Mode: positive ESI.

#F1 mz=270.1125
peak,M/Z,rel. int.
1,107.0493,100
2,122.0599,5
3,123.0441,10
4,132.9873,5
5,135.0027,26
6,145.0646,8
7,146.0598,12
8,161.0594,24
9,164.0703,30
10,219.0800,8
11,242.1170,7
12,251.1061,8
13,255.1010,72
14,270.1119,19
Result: Likely formula C16H15NO3 ([M+H]+, ion C16H16NO3+). (p = 0.80). Observed at 4.1 min.
Peak assignments: 107.0493 C7H7O+; 122.0599 C7H8NO+; 123.0441 C7H7O2+; 145.0646 C10H9O+; 146.0598 C9H8NO+; 161.0594 C10H9O2+; 164.0703 C9H10NO2+; 242.1170 C15H16NO2+; 270.1119 C16H16NO3+ (precursor)

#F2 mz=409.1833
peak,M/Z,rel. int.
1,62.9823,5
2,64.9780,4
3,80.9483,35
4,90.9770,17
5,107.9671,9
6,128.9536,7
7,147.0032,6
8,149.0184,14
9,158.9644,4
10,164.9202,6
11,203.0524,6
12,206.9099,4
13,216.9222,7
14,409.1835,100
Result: Likely formula C19H30O8 ([M+Na]+, ion C19H30NaO8+). Observed at 4.1 min.

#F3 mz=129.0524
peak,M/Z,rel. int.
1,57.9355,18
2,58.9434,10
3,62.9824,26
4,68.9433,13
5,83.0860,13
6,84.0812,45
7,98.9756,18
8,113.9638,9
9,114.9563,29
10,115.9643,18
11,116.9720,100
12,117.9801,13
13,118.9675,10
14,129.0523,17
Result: No formula scored well. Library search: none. Observed at 4.1 min.

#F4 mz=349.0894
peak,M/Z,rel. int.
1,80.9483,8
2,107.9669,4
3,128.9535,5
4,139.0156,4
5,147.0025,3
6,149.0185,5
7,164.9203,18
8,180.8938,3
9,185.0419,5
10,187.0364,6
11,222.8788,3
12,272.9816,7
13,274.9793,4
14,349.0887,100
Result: The ion is C15H18NaO8+. Observed at 4.1 min.

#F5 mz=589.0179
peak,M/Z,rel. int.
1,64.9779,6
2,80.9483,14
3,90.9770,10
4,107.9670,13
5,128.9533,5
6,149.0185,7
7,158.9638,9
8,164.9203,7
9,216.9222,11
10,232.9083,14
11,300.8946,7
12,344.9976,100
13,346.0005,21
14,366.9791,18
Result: Reads as inorganic or metal-containing ion. (p = 0.80). Observed at 4.1 min.

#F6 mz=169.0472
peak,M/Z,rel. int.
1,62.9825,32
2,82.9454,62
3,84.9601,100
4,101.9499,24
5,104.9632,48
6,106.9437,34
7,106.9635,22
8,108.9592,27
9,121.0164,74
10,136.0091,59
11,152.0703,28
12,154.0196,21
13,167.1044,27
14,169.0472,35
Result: Tentative composition C6H10NaO4+. The call may need more than this one scan. Some main peaks are unassigned, so the spectrum may be mixed. Observed at 4.1 min.

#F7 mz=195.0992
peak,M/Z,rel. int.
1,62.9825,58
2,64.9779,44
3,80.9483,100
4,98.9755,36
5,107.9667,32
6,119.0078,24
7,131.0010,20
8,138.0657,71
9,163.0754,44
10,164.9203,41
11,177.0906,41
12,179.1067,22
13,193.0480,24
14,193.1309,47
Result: No formula scored well. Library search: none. Observed at 4.1 min.

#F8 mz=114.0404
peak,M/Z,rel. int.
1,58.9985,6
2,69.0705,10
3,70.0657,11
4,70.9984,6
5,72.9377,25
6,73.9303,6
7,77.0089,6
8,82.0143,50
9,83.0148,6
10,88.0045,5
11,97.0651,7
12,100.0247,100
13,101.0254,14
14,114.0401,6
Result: Reads as magnesium adduct ion (MgC3H8NO2+). (p = 0.73). Observed at 4.1 min.

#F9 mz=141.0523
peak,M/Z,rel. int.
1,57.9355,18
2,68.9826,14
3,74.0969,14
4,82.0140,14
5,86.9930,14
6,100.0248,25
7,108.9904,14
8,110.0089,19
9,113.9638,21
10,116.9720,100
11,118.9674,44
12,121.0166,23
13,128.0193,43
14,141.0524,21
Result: No formula scored well. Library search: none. Observed at 4.2 min.

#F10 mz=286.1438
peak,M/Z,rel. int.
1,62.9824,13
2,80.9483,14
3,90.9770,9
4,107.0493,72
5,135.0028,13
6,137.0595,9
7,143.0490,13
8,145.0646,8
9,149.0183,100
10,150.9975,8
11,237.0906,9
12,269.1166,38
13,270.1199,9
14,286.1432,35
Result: The ion is C17H20NO3+. Observed at 4.2 min.

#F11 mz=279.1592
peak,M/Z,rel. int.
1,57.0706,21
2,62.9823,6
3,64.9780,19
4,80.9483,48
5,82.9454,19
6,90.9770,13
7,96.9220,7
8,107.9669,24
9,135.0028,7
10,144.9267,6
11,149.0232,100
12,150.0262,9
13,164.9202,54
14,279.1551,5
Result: Likely formula C16H22O4 ([M+H]+, ion C16H23O4+). Some main peaks are unassigned, so the spectrum may be mixed. Observed at 4.2 min.

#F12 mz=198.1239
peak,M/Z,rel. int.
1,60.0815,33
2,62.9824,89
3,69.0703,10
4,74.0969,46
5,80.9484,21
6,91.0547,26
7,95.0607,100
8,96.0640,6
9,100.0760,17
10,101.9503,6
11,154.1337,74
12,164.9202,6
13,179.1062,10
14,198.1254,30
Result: Tentative composition C9H16N3O2+. The call may need more than this one scan. (p = 0.84). Observed at 4.2 min.
Structure candidates for C9H15N3O2 [M+H]+, most likely first: Hercynine, C[N+](C)(C)C(Cc1cnc[nH]1)C(=O)[O-] (53%); not listed (47%)
Peak assignments: 60.0815 C3H10N+; 69.0703 C5H9+; 74.0969 C4H12N+; 91.0547 C7H7+; 95.0607 C5H7N2+; 100.0760 C5H10NO+; 154.1337 C8H16N3+; 179.1062 C9H13N3O+•; 198.1254 C9H16N3O2+ (precursor)

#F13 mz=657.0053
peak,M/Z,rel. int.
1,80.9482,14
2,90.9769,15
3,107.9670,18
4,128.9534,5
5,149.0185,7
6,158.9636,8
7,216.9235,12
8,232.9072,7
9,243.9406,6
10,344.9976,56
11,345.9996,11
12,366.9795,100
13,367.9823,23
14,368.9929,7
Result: Reads as inorganic or metal-containing ion. (p = 0.80). Observed at 4.2 min.

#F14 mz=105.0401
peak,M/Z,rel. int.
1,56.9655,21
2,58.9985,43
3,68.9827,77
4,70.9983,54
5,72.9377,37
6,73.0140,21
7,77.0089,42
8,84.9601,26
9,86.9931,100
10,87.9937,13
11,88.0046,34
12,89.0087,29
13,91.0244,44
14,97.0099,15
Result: Precursor loses C2H4 to 77.0089, CH4O to 73.0140, C2H6O to 58.9985. No formula scored well. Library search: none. Observed at 4.2 min.

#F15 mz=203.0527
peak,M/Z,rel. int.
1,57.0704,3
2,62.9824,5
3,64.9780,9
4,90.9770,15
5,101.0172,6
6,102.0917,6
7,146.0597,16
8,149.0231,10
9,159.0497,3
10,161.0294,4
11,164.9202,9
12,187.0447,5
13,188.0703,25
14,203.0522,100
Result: No formula scored well. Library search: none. Observed at 4.2 min.

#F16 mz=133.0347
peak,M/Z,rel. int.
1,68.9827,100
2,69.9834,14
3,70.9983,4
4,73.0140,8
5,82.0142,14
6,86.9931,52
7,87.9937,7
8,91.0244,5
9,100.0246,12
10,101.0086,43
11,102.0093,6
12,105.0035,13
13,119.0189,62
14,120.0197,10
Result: Reads as magnesium adduct ion (MgC3H9O4+). (p = 0.57). Observed at 4.2 min.

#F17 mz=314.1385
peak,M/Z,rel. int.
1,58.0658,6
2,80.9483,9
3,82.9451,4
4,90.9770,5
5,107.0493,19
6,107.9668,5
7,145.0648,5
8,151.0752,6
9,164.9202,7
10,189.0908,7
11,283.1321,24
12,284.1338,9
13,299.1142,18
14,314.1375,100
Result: Likely formula C18H19NO4 ([M+H]+, ion C18H20NO4+). Observed at 4.2 min.

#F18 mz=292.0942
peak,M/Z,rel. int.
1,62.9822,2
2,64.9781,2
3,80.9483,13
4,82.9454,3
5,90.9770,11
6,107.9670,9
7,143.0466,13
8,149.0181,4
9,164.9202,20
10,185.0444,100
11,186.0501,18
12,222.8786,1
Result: Candidate ion formulas, none certain: C11H19NO6P+ (34% of fragment height). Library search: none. Observed at 4.2 min.

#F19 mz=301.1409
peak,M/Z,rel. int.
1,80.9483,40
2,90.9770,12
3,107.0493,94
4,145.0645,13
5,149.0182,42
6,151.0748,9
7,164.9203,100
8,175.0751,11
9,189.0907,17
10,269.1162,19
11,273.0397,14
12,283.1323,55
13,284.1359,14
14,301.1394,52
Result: Precursor loses CH4O to 269.1162. By mass alone: 145.0645 C10H9O+, 107.0493 C7H7O+. No formula scored well. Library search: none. Observed at 4.2 min.

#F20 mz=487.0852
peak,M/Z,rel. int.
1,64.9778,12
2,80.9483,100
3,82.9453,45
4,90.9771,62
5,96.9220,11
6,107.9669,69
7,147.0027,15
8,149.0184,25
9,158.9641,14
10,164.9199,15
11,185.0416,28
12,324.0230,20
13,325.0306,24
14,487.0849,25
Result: Reads as inorganic or metal-containing ion. (p = 0.80). Observed at 4.2 min.

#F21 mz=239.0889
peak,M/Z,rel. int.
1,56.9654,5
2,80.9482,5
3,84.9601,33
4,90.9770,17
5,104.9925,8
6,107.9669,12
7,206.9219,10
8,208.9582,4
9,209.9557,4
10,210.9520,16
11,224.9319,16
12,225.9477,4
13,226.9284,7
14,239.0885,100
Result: No formula scored well. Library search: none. Observed at 4.3 min.

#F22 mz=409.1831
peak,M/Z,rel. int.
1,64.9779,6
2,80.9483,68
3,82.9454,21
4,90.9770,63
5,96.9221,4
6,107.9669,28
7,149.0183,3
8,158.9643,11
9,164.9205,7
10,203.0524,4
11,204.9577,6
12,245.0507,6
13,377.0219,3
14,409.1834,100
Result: Likely formula C19H30O8 ([M+Na]+, ion C19H30NaO8+). Some main peaks are unassigned, so the spectrum may be mixed. Observed at 4.3 min.

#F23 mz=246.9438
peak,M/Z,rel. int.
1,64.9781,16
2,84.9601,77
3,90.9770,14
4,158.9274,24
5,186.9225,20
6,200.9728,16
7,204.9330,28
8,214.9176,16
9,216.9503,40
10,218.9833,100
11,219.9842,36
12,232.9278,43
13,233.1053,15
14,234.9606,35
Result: Reads as inorganic or metal-containing ion. (p = 0.80). Observed at 4.3 min.

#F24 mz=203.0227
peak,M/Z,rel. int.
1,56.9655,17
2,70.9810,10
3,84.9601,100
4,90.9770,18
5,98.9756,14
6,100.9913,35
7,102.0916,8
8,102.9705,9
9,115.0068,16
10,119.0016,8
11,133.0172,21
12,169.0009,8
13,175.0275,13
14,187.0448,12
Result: Reads as calcium adduct ion (CaC6H11O5+). (p = 0.80). Observed at 4.3 min.

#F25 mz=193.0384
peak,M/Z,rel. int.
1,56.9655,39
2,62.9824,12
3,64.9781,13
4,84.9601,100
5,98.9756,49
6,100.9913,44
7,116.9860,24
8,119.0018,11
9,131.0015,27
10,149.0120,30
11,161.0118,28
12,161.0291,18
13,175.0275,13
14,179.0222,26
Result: Reads as calcium adduct ion (CaC5H13O5+). (p = 0.78). Observed at 4.3 min.

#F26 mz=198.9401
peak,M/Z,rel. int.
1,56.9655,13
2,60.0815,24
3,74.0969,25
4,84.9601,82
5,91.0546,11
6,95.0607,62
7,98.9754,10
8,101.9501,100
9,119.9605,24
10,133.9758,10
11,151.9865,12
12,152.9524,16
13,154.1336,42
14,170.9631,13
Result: Reads as inorganic or metal-containing ion. (p = 0.80). Observed at 4.3 min.

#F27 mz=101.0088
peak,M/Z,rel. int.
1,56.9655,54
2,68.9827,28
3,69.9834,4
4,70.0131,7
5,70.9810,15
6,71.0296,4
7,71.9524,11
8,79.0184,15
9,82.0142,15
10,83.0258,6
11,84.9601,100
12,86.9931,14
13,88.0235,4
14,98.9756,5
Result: Precursor loses CH4O to 68.9827. No formula scored well. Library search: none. Observed at 4.4 min.

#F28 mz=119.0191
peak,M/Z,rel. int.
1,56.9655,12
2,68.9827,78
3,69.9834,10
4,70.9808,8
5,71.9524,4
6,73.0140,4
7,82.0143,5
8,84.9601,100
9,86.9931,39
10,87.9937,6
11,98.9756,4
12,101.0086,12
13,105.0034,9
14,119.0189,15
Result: Reads as magnesium adduct ion (MgC2H7O4+). (p = 0.71). Observed at 4.4 min.

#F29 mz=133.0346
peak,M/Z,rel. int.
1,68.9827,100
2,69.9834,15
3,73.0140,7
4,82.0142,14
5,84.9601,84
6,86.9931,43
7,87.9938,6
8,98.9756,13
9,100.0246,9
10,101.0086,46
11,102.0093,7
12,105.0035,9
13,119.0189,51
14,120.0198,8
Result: Reads as magnesium adduct ion (MgC3H9O4+). (p = 0.57). Observed at 4.4 min.

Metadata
Source: Nelumbo nucifera
Mass spectrometer: Q Exactive
Study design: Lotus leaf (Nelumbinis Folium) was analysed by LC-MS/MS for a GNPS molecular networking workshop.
Method: Q Exactive
Material: leaf
Title: Workshop molecular network
Keywords: Lotus leaf (Nelumbinis Folium), GNPS
